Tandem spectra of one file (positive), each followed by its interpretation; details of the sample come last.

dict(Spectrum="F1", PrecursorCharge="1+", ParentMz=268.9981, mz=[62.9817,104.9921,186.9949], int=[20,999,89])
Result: Likely salt cluster ion: C6H9O6Na4+. (p = 0.97). It comes off at 16.5 min.

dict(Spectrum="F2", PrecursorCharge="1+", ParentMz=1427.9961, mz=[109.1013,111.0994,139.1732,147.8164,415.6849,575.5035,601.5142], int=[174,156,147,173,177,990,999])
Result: Ion formula C79H145O17P2+; adduct and structure open. A better scan would help confirm this. Some main peaks are unassigned, so the spectrum may be mixed. It comes off at 16.5 min.

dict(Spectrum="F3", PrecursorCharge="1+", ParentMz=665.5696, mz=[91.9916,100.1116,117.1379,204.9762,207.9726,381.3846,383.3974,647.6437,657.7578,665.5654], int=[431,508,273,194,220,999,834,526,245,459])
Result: Low-mass fragments fit 117.1379 C6H17N2+, 100.1116 C6H14N+. It comes off at 16.5 min.

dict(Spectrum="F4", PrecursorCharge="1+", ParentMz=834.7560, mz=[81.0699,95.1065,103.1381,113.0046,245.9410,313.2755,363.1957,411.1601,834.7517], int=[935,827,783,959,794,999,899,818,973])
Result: Ion formula probably C52H100NO6+. A better scan would help confirm this. It comes off at 16.5 min.

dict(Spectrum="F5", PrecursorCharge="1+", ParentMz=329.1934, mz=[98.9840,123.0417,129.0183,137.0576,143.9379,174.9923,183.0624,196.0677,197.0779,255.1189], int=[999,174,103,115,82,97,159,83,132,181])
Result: Low-mass fragments fit 129.0183 C5H5O4+. Formula candidates: C15H30NaO6+ 0.24. The spectrum may be mixed. It comes off at 16.5 min.

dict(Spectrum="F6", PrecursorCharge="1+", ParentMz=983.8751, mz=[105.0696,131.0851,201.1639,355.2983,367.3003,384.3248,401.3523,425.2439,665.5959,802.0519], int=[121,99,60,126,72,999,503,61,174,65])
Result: Low-mass fragments fit 131.0851 C10H11+, 105.0696 C8H9+. It comes off at 16.5 min.

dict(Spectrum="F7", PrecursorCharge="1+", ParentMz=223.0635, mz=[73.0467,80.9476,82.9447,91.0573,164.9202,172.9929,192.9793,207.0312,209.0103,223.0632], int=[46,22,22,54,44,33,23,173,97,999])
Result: Likely siloxane background ion. (p = 0.95). It comes off at 16.6 min.

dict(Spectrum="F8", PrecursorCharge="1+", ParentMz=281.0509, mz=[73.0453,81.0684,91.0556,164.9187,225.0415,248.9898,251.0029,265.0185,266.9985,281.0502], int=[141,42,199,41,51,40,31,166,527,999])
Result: Likely siloxane background ion. (p = 0.95). It comes off at 16.5 min.

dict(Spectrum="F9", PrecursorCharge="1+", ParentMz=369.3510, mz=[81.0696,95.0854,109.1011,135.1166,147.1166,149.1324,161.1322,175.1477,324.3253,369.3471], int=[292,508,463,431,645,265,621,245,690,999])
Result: Low-mass fragments fit 161.1322 C12H17+, 149.1324 C11H17+, 147.1166 C11H15+, 135.1166 C10H15+, 109.1011 C8H13+, 95.0854 C7H11+, 81.0696 C6H9+. It comes off at 16.5 min.

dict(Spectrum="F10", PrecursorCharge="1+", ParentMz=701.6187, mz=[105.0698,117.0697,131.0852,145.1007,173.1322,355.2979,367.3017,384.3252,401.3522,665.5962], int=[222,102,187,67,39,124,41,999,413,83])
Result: Ion formula probably C44H81N2O4+. Class: Fatty Acyls. (p = 0.67). It comes off at 16.6 min.
Candidates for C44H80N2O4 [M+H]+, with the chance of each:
- CCCCCCC(O)CCCCCCCCCCC(=O)NCc1cccc(CNC(=O)CCCCCCCCCCC(O)CCCCCC)c1, p=47%
- other, p=53%
Assigned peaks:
- 105.0698 = C8H9+
- 117.0697 = C9H9+
- 131.0852 = C10H11+
- 145.1007 = C11H13+
- 355.2979 = C25H39O+
- 384.3252 = C26H42NO+
- 401.3522 = C26H45N2O+
- 665.5962 = C44H77N2O2+ loss of 2 H2O

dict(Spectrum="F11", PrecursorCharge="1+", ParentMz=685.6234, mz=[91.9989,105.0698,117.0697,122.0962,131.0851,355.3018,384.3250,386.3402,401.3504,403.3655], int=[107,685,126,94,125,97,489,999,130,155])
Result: Ion formula probably C44H81N2O3+. (p = 0.67). It comes off at 16.6 min.
Candidates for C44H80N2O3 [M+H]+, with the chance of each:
- CCCCCCCCCCCCCCCCCC(=O)NCc1cccc(CNC(=O)CCCCCCCCCCC(O)CCCCCC)c1, p=15%
- CCCCCCCCCCCCCCCCCC(=O)NCc1ccc(CNC(=O)CCCCCCCCCCC(O)CCCCCC)cc1 (in silico), p=4%
- other, p=81%
Assigned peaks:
- 105.0698 = C8H9+
- 117.0697 = C9H9+
- 122.0962 = C8H12N+
- 131.0851 = C10H11+
- 384.3250 = C26H42NO+
- 386.3402 = C26H44NO+
- 401.3504 = C26H45N2O+

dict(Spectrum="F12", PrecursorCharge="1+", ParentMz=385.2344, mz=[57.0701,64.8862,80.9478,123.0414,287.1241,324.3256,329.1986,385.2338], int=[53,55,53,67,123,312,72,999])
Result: Ion formula probably C22H34NaO4+. A better scan would help confirm this. It comes off at 16.5 min.

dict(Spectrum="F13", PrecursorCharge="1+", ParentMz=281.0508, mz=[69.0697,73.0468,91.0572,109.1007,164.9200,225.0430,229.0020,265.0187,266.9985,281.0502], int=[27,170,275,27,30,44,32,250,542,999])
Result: Likely siloxane background ion. (p = 0.95). It comes off at 16.6 min.

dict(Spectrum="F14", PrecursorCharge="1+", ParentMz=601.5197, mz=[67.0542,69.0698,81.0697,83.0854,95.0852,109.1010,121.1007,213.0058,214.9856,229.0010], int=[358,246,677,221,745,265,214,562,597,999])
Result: Ion formula C39H69O4+; adduct and structure open. Class: Glycerolipids. A better scan would help confirm this. (p = 0.96). It comes off at 16.5 min.
Assigned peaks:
- 67.0542 = C5H7+
- 69.0698 = C5H9+
- 81.0697 = C6H9+
- 83.0854 = C6H11+
- 95.0852 = C7H11+
- 109.1010 = C8H13+
- 121.1007 = C9H13+

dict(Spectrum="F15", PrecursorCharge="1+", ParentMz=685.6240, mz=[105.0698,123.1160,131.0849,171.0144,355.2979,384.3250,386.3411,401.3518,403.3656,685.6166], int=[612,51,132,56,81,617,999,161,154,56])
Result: Ion formula probably C44H81N2O3+. (p = 0.67). It comes off at 16.5 min.
Candidates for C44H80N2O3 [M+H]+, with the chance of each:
- CCCCCCCCCCCCCCCCCC(=O)NCc1cccc(CNC(=O)CCCCCCCCCCC(O)CCCCCC)c1, p=15%
- CCCCCCCCCCCCCCCCCC(=O)NCc1ccc(CNC(=O)CCCCCCCCCCC(O)CCCCCC)cc1 (in silico), p=4%
- other, p=81%
Assigned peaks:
- 105.0698 = C8H9+
- 123.1160 = C9H15+
- 131.0849 = C10H11+
- 355.2979 = C25H39O+
- 384.3250 = C26H42NO+
- 386.3411 = C26H44NO+
- 401.3518 = C26H45N2O+
- 685.6166 = C44H81N2O3+ (precursor)

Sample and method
Species: Homo sapiens
Acquired on: Thermo Q Exactive Orbitrap
Run details: time: 24 hours; treatment: 13C3 serine tracer; genotype: wild type; strain: A549; method: reversed phase C18, positive mode; material: lung cancer cells
Data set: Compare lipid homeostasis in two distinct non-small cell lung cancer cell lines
